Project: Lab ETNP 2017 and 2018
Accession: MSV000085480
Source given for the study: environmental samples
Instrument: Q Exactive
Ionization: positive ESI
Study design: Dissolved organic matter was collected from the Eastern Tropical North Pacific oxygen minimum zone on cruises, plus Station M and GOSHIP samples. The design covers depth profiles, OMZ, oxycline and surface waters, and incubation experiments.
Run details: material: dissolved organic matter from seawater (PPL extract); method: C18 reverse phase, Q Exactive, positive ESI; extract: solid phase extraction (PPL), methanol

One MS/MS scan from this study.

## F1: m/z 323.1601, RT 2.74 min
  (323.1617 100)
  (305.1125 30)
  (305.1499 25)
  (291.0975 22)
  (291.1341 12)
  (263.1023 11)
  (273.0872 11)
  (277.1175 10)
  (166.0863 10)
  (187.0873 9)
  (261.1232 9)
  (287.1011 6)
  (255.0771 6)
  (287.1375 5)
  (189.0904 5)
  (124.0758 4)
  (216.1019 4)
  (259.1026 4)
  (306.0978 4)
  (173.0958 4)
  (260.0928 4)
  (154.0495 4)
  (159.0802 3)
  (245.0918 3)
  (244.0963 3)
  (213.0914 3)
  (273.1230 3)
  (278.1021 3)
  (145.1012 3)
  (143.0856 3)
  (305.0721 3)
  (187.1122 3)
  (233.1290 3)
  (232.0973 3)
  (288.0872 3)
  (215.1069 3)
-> Tentative composition C16H23N2O5+. A better scan would help confirm this.
Peak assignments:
- 124.0758 = C7H10NO+ (loss of C9H13NO4)
- 143.0856 = C11H11+ (loss of C5H12N2O5)
- 145.1012 = C11H13+ (loss of C5H10N2O5)
- 154.0495 = C7H8NO3+ (loss of C9H15NO2)
- 159.0802 = C11H11O+ (loss of C5H12N2O4)
- 166.0863 = C9H12NO2+ (loss of C7H11NO3)
- 173.0958 = C12H13O+ (loss of C4H10N2O4)
- 187.0873 = C11H11N2O+ (loss of C5H12O4)
- 187.1122 = C13H15O+ (loss of C3H8N2O4)
- 189.0904 = C12H13O2+ (loss of C4H10N2O3)
- 213.0914 = C14H13O2+ (loss of C2H10N2O3)
- 215.1069 = C14H15O2+ (loss of C2H8N2O3)
- 216.1019 = C13H14NO2+ (loss of C3H9NO3)
- 232.0973 = C13H14NO3+ (loss of C3H9NO2)
- 233.1290 = C13H17N2O2+ (loss of C3H6O3)
- 244.0963 = C14H14NO3+ (loss of C2H9NO2)
- 245.0918 = C13H13N2O3+ (loss of C3H10O2)
- 260.0928 = C14H14NO4+ (loss of C2H9NO)
- 261.1232 = C14H17N2O3+ (loss of C2H6O2)
- 263.1023 = C13H15N2O4+ (loss of C3H8O)
- 273.1230 = C15H17N2O3+ (loss of CH6O2)
- 278.1021 = C14H16NO5+ (loss of C2H7N)
- 291.1341 = C15H19N2O4+ (loss of CH4O)
- 305.1499 = C16H21N2O4+ (loss of H2O)
- 323.1617 = C16H23N2O5+ (precursor)
